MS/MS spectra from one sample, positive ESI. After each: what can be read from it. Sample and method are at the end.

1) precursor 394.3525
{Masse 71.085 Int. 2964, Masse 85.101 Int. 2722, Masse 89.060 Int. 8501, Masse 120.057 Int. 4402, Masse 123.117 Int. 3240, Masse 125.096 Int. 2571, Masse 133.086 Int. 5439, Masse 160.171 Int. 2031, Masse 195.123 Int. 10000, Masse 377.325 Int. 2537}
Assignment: Likely formula C21H44O5 ([M+NH4]+, ion C21H48NO5+). A better scan would help confirm this. The spectrum may be mixed. Retention time: 204 s. CE 30.
Peaks: 377.325 = C21H45O5+ loss of NH3; 195.123 = C8H19O5+ loss of C13H29N; 125.096 = C8H13O+; 123.117 = C9H15+; 85.101 = C6H13+; 71.085 = C5H11+
Chance of each structure for C21H44O5 [M+NH4]+: 12% 2-[2-[2-(2-tridecoxyethoxy)ethoxy]ethoxy]ethanol, CCCCCCCCCCCCCOCCOCCOCCOCCO; 6% 2-[2-[2-(2-tridecan-7-yloxyethoxy)ethoxy]ethoxy]ethanol, CCCCCCC(CCCCCC)OCCOCCOCCOCCO; 4% CCCCCCCCCCCC(C)OCCOCCOCCOCCO (in silico); 78% none of these

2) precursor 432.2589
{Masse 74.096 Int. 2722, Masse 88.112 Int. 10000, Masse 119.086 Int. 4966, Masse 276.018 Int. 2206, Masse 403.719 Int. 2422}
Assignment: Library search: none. Tentative formulas, best first: C21H38NO8+, score 0.83. Small ions: 119.086 C9H11+, 88.112 C5H14N+, 74.096 C4H12N+. The spectrum may be mixed. Retention time: 204 s. CE 30.

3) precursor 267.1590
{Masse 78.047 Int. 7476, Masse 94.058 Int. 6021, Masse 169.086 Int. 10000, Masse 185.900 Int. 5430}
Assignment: Ion formula probably C15H23O4+. The spectrum may be mixed. Retention time: 204 s. CE 30.
Peaks: 169.086 = C9H13O3+ loss of C6H10O; 78.047 = C6H6+•

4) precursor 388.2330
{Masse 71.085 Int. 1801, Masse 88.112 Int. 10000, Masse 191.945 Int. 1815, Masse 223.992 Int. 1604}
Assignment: Ion formula probably C19H34NO7+. A better scan would help confirm this. The spectrum may be mixed. Retention time: 204 s. CE 30.
Peaks: 88.112 = C5H14N+; 71.085 = C5H11+

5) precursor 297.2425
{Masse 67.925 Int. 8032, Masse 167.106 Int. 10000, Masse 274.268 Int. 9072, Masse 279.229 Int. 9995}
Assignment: Ion formula probably C18H33O3+. May be an in-source fragment. The spectrum may be mixed. Retention time: 204 s. CE 30.

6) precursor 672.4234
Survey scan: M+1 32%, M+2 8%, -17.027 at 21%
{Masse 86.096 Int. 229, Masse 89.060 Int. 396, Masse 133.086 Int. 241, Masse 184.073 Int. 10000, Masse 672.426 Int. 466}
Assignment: Likely formula C35H62NO9P ([M+H]+, ion C35H63NO9P+). Class: Glycerophospholipids. Retention time: 205 s. CE 30.
Peaks: 672.426 = C35H63NO9P+ (precursor); 184.073 = C5H15NO4P+

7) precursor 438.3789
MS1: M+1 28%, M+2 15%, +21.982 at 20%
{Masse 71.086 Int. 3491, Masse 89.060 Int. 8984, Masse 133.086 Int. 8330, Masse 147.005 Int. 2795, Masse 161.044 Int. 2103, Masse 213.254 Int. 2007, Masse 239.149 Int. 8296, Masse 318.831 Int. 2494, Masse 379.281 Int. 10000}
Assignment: Likely formula C23H48O6 ([M+NH4]+, ion C23H52NO6+). A better scan would help confirm this. Retention time: 205 s. CE 30.
Peaks: 239.149 = C10H23O6+ loss of C13H29N; 71.086 = C5H11+
Chance of each structure for C23H48O6 [M+NH4]+: 30% 2-[2-[2-[2-(2-tridecoxyethoxy)ethoxy]ethoxy]ethoxy]ethanol, CCCCCCCCCCCCCOCCOCCOCCOCCOCCO; 70% none of these

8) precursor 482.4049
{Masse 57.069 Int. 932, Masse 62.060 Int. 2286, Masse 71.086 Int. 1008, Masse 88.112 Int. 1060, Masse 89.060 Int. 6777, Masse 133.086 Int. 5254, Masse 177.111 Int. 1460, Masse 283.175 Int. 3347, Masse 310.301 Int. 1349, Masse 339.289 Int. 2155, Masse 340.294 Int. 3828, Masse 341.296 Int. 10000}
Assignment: Ion formula C25H56NO7+; adduct and structure open. The spectrum may be mixed. Retention time: 205 s. CE 30.
Peaks: 283.175 = C12H27O7+ loss of C13H29N; 71.086 = C5H11+; 57.069 = C4H9+

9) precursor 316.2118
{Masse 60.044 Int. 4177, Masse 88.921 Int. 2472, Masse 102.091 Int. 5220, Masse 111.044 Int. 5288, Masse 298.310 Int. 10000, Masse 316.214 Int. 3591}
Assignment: Ion formula C16H30NO5+; adduct and structure open. A better scan would help confirm this. The spectrum may be mixed. Retention time: 205 s. CE 30.
Peaks: 316.214 = C16H30NO5+ (precursor); 111.044 = C6H7O2+; 102.091 = C5H12NO+; 60.044 = C2H6NO+

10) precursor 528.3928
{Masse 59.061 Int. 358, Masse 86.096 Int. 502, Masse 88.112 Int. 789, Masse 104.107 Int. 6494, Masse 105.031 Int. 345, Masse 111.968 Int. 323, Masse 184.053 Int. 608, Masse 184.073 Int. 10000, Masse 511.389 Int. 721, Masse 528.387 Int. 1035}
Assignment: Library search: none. No formula scored well. Small ions: 104.107 C5H14NO+, 88.112 C5H14N+, 86.096 C5H12N+. Possible markers: 104.107 (choline). The spectrum may be mixed. Retention time: 205 s. CE 30.

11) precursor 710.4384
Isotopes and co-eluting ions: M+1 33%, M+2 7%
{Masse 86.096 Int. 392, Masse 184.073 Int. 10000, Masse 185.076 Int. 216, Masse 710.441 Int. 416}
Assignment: Tentatively the lipid PS O-32:6 (C38H64NO9P, [M+H]+). A better scan would help confirm this. Retention time: 205 s. CE 30.
Peaks: 710.441 = C38H65NO9P+ (precursor); 184.073 = C5H15NO4P+

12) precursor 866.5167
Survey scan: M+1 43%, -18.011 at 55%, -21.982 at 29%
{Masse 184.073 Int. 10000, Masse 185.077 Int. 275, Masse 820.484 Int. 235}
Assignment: Ion formula probably C46H77NO12P+. Retention time: 205 s. CE 30.
Peaks: 184.073 = C5H15NO4P+
Chance of each structure for C46H76NO12P [M+H]+: 22% CCC=CCC(O)C=CC=CC=CC=CC(O)C(O)CCCC(=O)OCC(COP(=O)([O-])OCC[N+](C)(C)C)OC(=O)CCCCCCCCc1oc(CCC)c(C)c1C; 20% CCC=CCC(O)C=CC=CC=CC=CC(O)C(O)CCCC(=O)OC(COC(=O)CCCCCCCCc1oc(CCC)c(C)c1C)COP(=O)([O-])OCC[N+](C)(C)C; 58% none of these

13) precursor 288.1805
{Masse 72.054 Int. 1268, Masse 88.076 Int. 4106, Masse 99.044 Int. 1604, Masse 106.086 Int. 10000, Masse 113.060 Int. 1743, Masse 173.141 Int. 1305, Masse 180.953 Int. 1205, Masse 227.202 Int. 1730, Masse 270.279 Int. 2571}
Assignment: Ion formula C14H26NO5+; adduct and structure open. A better scan would help confirm this. The spectrum may be mixed. Retention time: 205 s. CE 30.
Peaks: 113.060 = C6H9O2+ loss of C8H17NO3; 106.086 = C4H12NO2+ loss of C10H14O3; 99.044 = C5H7O2+ loss of C9H19NO3; 88.076 = C4H10NO+

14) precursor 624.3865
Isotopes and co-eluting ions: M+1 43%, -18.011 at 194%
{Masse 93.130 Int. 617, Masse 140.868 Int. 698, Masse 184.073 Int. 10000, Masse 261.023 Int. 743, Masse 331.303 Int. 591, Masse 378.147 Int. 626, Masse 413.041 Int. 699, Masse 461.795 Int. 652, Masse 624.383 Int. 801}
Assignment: Ion formula probably C30H59NO10P+. Retention time: 206 s. CE 30.
Peaks: 624.383 = C30H59NO10P+ (precursor); 184.073 = C5H15NO4P+

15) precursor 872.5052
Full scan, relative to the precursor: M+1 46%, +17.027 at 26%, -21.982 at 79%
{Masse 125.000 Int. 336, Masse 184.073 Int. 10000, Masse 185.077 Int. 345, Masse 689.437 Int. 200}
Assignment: Ion formula probably C46H76NNaO11P+. Another ion of the same compound would help confirm this. Retention time: 206 s. CE 30.

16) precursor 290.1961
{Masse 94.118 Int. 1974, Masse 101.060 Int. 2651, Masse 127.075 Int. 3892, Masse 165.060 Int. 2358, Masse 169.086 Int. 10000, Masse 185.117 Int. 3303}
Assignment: Likely formula C14H24O5 ([M+NH4]+, ion C14H28NO5+). Much of the strong signal is not assigned to this ion. The spectrum may be mixed. Retention time: 206 s. CE 30.

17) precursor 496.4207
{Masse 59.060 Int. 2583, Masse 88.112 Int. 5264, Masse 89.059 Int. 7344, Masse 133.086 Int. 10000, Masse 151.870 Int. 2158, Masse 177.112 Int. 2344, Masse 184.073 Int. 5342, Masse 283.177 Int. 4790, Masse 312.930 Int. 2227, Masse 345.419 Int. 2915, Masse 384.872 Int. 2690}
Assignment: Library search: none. No formula scored well. Small ions: 133.086 C6H13O3+, 89.059 C4H9O2+, 88.112 C5H14N+, 59.060 C2H7N2+. Possible markers: 133.086 (polyethylene glycol unit), 89.059 (polyethylene glycol unit). The spectrum may be mixed. Retention time: 206 s. CE 30.

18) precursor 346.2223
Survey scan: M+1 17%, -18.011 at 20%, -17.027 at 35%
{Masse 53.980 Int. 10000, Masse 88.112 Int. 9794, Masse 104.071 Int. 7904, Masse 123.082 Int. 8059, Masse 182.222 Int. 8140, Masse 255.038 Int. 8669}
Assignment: Ion formula probably C17H32NO6+. A better scan would help confirm this. Retention time: 206 s. CE 30.

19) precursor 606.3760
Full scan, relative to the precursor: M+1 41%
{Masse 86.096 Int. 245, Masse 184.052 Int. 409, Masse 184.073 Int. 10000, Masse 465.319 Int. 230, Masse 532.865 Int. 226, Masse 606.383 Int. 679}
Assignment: Likely the lipid PC 22:2;O (C30H56NO9P, [M+H]+). Retention time: 207 s. CE 30.
Peaks: 184.073 = C5H15NO4P+

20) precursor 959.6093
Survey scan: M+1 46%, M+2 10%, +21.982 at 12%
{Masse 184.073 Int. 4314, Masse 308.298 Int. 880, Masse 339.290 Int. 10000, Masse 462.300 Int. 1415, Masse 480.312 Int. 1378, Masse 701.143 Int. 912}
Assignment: Ion formula probably C46H93N2O14P2+. Another ion of the same compound would help confirm this. Retention time: 207 s. CE 30.

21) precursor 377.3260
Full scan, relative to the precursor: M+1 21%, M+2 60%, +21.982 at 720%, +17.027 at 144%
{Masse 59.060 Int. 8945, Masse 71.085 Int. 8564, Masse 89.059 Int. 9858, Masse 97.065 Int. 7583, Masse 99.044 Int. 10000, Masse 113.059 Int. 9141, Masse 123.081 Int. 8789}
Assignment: Likely formula C21H44O5 ([M+H]+, ion C21H45O5+). A better scan would help confirm this. Retention time: 207 s. CE 30.
Peaks: 123.081 = C8H11O+; 113.059 = C6H9O2+; 99.044 = C5H7O2+; 97.065 = C6H9O+; 71.085 = C5H11+
Chance of each structure for C21H44O5 [M+H]+: 35% 2-[2-[2-(2-tridecoxyethoxy)ethoxy]ethoxy]ethanol, CCCCCCCCCCCCCOCCOCCOCCOCCO; 65% none of these

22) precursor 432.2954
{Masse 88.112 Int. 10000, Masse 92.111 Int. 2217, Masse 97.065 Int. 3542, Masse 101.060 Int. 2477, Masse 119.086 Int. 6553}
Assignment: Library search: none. No formula scored well. Small ions: 119.086 C9H11+, 101.060 C5H9O2+, 88.112 C5H14N+. The spectrum may be mixed. Retention time: 207 s. CE 30.

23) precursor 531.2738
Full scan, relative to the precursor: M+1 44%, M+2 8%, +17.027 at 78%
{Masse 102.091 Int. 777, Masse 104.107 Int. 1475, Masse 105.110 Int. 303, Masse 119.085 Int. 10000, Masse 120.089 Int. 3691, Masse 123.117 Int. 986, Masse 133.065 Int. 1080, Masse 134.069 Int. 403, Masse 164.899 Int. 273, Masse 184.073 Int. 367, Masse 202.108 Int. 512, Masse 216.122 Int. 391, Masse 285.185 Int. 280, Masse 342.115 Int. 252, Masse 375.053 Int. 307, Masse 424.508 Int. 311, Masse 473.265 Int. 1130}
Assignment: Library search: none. No formula scored well. Small ions: 123.117 C9H15+, 119.085 C9H11+, 104.107 C5H14NO+, 102.091 C5H12NO+. Retention time: 207 s. CE 30.

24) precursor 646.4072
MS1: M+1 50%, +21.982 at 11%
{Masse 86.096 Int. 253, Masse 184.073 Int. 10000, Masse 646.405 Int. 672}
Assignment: Ion formula probably C33H61NO9P+. Retention time: 207 s. CE 30.
Peaks: 646.405 = C33H61NO9P+ (precursor); 184.073 = C5H15NO4P+

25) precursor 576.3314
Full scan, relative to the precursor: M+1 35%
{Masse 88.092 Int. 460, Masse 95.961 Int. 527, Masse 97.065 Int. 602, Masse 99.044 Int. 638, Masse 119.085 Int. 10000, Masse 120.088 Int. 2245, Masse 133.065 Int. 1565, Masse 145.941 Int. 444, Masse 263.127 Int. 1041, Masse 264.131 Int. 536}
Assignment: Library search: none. No formula scored well. Small ions: 119.085 C9H11+, 97.065 C6H9O+. Retention time: 207 s. CE 30.

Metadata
Organism: Caenorhabditis elegans
MS platform: Thermo Orbitrap ID-X Tribrid
Genotype: wild type
Method: positive mode lipidomics, C18
Material: whole worms (day 1 adults)
Medium: NGM plates with OP50, 51 mM NaCl
Time: day 1 adult
Sample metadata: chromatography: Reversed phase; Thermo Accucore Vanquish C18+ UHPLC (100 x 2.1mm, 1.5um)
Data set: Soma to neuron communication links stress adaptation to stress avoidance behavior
